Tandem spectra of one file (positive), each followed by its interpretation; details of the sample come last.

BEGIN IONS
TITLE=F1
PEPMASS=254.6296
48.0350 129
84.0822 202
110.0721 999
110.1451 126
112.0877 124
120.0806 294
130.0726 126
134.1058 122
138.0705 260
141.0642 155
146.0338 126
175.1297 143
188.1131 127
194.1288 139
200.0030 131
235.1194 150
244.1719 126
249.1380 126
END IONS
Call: No formula scored well. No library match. It comes off at 162 s.

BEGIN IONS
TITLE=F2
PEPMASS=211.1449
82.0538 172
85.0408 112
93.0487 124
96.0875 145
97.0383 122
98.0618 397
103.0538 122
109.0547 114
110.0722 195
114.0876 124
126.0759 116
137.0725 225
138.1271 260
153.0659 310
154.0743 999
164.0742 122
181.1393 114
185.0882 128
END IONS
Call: [M+H]+ of C11H18N2O2; a weak lead is Cyclo(proline-leucine), CC(C)CC1NC(=O)C2CCCN2C1=O or something close to it. It comes off at 192 s.

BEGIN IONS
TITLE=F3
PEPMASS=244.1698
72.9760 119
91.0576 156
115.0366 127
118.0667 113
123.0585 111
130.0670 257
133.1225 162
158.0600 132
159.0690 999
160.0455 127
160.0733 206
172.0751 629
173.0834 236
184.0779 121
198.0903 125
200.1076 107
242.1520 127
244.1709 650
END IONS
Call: Ion C16H22NO+, likely [M+H]+ of C16H21NO; structure open. It comes off at 323 s.

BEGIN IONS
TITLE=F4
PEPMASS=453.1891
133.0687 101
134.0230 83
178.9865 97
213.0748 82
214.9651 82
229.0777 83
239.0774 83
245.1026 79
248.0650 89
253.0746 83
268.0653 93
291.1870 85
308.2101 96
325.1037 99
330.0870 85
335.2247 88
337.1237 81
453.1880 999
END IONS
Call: Ion formula probably C24H30NaO7+. This ion alone may not settle the call. It comes off at 351 s.

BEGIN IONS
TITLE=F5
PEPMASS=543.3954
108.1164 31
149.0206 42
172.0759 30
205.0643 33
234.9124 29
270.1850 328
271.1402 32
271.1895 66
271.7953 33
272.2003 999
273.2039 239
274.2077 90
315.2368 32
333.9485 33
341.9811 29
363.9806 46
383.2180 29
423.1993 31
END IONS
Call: Ion formula probably C36H51N2O2+. It comes off at 377 s.
Fragment ions: 270.1850 = C18H24NO+ | 272.2003 = C18H26NO+

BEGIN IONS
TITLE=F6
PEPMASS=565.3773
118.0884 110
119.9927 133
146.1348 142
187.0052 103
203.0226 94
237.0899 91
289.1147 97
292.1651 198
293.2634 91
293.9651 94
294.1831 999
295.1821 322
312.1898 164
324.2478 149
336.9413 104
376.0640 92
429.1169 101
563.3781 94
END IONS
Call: Ion formula probably C36H50N2NaO2+. This ion alone may not settle the call. It comes off at 377 s.
Fragment ions: 237.0899 = C16H13O2+ | 292.1651 = C18H23NNaO+ | 312.1898 = C18H27NNaO2+

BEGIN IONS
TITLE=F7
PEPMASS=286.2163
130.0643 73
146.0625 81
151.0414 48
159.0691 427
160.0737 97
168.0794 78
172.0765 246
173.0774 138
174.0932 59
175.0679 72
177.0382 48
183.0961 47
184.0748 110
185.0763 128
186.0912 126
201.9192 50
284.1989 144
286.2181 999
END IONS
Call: Ion C19H28NO+, likely [M+H]+ of C19H27NO; structure open. It comes off at 397 s.

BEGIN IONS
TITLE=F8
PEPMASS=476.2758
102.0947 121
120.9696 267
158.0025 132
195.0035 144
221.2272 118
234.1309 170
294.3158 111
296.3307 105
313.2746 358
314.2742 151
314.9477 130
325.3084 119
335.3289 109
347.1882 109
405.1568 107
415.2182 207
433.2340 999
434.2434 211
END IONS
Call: Tentatively the lipid LPE 16:0 (C21H44NO7P, [M+Na]+). It comes off at 403 s.
Fragment ions: 221.2272 = C16H29+ | 294.3158 = C20H40N+ loss of CH4NaO7P | 296.3307 = C20H42N+ loss of CH2NaO7P | 313.2746 = C19H37O3+ loss of C2H7NNaO4P | 415.2182 = C19H37NaO6P+ loss of C2H7NO | 433.2340 = C19H39NaO7P+ loss of C2H5N

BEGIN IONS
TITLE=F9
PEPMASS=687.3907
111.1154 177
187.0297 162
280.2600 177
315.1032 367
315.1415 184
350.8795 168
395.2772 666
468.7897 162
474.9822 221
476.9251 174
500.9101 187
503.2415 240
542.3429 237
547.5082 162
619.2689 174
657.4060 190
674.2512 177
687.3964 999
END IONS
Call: Ion formula probably C33H60NaO13+. A better scan would help confirm this. It comes off at 434 s.

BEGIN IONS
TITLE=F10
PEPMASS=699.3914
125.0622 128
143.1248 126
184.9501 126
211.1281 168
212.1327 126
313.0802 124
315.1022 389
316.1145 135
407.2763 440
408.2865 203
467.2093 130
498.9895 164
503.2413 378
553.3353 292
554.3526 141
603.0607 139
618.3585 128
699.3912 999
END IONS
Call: Ion C34H60NaO13+, likely [M+Na]+ of C34H60O13; structure open. Class: Fatty Acyls. A better scan would help confirm this. It comes off at 438 s.
Chance of each structure for C34H60O13 [M+Na]+: CCCCCCCC=CC(CC(=O)O)OC(=O)CC(CCCCCCC)OC1OC(C)C(O)C(O)C1OC1OC(C)C(O)C(O)C1O (in silico) 0.11 | not listed 0.89
Fragment ions: 211.1281 = C10H20NaO3+ | 503.2413 = C22H40NaO11+ loss of C12H20O2 | 699.3912 = C34H60NaO13+ (precursor)

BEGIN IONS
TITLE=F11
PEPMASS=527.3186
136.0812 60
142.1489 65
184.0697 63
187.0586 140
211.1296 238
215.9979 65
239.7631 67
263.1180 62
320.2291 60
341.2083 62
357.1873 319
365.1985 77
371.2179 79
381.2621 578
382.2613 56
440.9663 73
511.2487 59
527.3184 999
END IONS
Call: [M+Na]+ of C26H48O9; a weak lead is Rha-C10-C10, CCCCCCCC(CC(=O)O)OC(=O)CC(CCCCCCC)OC1OC(C)C(O)C(O)C1O or something close to it. It comes off at 445 s.
Chance of each structure for C26H48O9 [M+Na]+: Rha-C10-C10, CCCCCCCC(CC(=O)O)OC(=O)CC(CCCCCCC)OC1OC(C)C(O)C(O)C1O 0.43 | CC1OC(OCCCCCCCCCC(=O)OCCCCCCCCCC(=O)O)C(O)C(O)C1O 0.06 | CCCCCCCCC(OC(=O)CC(CCCCCCC)OC1OC(C)C(O)C(O)C1O)C(=O)O 0.03 | not listed 0.48
Fragment ions: 211.1296 = C10H20NaO3+ | 371.2179 = C23H31O4+ loss of C3H17NaO5 | 527.3184 = C26H48NaO9+ (precursor)

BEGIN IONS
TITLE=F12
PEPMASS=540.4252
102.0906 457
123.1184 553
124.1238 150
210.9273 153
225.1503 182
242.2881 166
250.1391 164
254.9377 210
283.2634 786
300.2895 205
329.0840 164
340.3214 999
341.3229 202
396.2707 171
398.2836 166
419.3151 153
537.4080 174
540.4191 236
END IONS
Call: Ion formula probably C31H58NO6+. It comes off at 468 s.

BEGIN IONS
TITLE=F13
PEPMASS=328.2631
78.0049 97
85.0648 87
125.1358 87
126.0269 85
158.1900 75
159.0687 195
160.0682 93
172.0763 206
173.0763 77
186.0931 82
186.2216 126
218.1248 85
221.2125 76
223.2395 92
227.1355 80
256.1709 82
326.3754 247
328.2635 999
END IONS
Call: Ion formula probably C22H34NO+. A better scan would help confirm this. It comes off at 474 s.

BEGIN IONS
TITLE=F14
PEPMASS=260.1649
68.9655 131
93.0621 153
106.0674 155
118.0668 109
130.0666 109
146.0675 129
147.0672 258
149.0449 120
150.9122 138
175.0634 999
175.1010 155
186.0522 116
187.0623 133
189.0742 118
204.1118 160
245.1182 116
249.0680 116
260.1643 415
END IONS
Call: [M+H]+ of C16H21NO2; probably 2-heptyl-3-hydroxy-4(1H)-Quinolone, CCCCCCCc1nc2ccccc2c(O)c1O or a near isomer. Some main peaks are unassigned, so the spectrum may be mixed. It comes off at 478 s.

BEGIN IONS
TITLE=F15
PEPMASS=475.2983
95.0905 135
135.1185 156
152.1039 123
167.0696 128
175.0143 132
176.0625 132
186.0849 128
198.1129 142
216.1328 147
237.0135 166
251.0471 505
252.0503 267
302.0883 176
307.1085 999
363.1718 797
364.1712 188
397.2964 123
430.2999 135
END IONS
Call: Ion formula probably C28H44O4P+. It comes off at 500 s.

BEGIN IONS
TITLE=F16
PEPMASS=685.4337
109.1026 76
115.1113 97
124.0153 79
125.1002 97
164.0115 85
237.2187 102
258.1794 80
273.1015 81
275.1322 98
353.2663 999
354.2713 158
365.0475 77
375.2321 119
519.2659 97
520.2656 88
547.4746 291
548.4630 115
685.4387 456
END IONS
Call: Ion formula probably C42H63NaO4P+. This ion alone may not settle the call. It comes off at 504 s.

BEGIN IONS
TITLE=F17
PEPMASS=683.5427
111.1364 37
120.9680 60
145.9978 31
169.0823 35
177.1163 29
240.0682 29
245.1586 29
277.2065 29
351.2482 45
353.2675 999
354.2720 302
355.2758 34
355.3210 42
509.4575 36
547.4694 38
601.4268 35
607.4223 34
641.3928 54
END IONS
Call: Ion formula C38H76NaO8+; adduct and structure open. A better scan would help confirm this. It comes off at 506 s.
Fragment ions: 351.2482 = C19H36NaO4+ | 355.3210 = C22H43O3+

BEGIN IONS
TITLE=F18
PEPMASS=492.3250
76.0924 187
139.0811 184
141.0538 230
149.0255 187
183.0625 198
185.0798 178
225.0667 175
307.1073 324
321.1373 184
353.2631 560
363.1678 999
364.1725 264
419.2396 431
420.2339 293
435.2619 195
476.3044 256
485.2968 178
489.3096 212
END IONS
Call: Ion formula probably C30H42N3O3+. A better scan would help confirm this. It comes off at 507 s.
Fragment ions: 141.0538 = C7H9O3+ | 225.0667 = C13H9N2O2+ | 307.1073 = C18H15N2O3+ loss of C12H27N | 363.1678 = C22H23N2O3+ loss of C8H19N | 435.2619 = C27H35N2O3+ loss of C3H7N

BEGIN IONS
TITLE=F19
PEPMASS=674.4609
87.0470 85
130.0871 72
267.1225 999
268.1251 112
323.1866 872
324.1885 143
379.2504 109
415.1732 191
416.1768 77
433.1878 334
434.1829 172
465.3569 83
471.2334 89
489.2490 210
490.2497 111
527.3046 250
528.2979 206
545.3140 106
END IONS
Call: Ion formula probably C39H64NO8+. It comes off at 512 s.
Fragment ions: 267.1225 = C14H19O5+ | 433.1878 = C23H29O8+ | 434.1829 = C22H28NO8+ | 465.3569 = C28H49O5+ | 489.2490 = C27H37O8+ loss of C12H27N

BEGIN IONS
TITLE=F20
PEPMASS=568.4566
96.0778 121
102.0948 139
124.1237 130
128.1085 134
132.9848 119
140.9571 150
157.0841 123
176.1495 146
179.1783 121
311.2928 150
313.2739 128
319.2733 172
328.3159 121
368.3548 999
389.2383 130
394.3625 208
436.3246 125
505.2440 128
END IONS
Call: Ion formula probably C33H62NO6+. It comes off at 512 s.

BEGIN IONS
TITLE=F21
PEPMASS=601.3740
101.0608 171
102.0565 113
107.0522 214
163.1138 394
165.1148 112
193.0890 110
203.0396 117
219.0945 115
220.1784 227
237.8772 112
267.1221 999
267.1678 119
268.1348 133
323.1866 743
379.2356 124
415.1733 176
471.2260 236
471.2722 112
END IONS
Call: Ion formula probably C35H53O8+. A better scan would help confirm this. It comes off at 513 s.

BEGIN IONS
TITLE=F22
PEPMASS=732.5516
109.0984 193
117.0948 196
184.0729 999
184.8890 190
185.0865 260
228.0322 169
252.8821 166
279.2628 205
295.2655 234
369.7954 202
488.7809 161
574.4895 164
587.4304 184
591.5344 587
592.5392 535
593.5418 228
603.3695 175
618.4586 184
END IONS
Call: Ion formula probably C40H79NO8P+. It comes off at 554 s.
Fragment ions: 184.0729 = C5H15NO4P+ | 574.4895 = C33H69NO4P+ loss of C7H10O4 | 591.5344 = C38H71O4+ loss of C2H8NO4P | 592.5392 = C34H75NO4P+ loss of C6H4O4

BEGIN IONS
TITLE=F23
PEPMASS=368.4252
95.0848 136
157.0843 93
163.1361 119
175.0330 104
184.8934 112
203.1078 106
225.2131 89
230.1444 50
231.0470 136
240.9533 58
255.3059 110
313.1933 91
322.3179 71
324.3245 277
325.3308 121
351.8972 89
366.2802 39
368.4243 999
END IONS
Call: Ion formula probably C25H54N+. It comes off at 560 s.

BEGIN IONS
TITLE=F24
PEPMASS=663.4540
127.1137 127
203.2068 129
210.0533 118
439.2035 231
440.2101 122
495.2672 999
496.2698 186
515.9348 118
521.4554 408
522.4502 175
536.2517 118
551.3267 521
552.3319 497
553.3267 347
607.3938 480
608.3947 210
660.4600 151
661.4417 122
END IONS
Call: [M+H]+ of C42H63O4P; a weak lead is Tris(2,4-di-tert-butylphenyl)phosphate, CC(C)(C)c1ccc(OP(=O)(Oc2ccc(C(C)(C)C)cc2C(C)(C)C)Oc2ccc(C(C)(C)C)cc2C(C)(C)C)c(C(C)(C)C)c1 or something close to it. It comes off at 562 s.
Chance of each structure for C42H63O4P [M+H]+: Tris(2,4-di-tert-butylphenyl)phosphate, CC(C)(C)c1ccc(OP(=O)(Oc2ccc(C(C)(C)C)cc2C(C)(C)C)Oc2ccc(C(C)(C)C)cc2C(C)(C)C)c(C(C)(C)C)c1 0.43 | tris(2,6-ditert-butylphenyl) phosphate, CC(C)(C)c1cccc(C(C)(C)C)c1OP(=O)(Oc1c(C(C)(C)C)cccc1C(C)(C)C)Oc1c(C(C)(C)C)cccc1C(C)(C)C 0.09 | not listed 0.48
Fragment ions: 439.2035 = C26H32O4P+ | 495.2672 = C30H40O4P+ loss of C12H24 | 551.3267 = C34H48O4P+ loss of C8H16 | 607.3938 = C38H56O4P+ loss of C4H8

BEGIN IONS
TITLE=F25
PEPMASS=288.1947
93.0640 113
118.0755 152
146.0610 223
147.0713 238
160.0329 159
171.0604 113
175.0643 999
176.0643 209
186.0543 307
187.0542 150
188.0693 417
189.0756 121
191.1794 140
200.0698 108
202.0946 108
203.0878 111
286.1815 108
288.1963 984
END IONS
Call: Ion formula C18H26NO2+; adduct and structure open. It comes off at 563 s.

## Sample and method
Source: Pseudomonas aeruginosa
Acquired on: maXis
Preparation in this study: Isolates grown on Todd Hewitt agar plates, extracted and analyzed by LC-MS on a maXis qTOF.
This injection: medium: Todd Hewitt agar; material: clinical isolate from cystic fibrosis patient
Project: CF Strains Todd Hewitt Agar
Tags: Cystic fibrosis, bacterial isolates
Accession: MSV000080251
